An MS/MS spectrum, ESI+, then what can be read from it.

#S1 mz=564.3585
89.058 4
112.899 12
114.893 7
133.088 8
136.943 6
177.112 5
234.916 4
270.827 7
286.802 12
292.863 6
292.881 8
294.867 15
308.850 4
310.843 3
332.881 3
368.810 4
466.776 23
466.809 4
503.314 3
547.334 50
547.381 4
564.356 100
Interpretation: Ion formula C24H54NO13+; adduct and structure open. A better scan would help confirm this. tR 23 s.

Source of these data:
Source: Homo sapiens
Study design: Obese subfertile women underwent a very low energy diet with liquid meal replacement or standard dietary counseling and education. Plasma was profiled before and after the intervention to assess metabolic effects of weight reduction.
Material: plasma
Dataset: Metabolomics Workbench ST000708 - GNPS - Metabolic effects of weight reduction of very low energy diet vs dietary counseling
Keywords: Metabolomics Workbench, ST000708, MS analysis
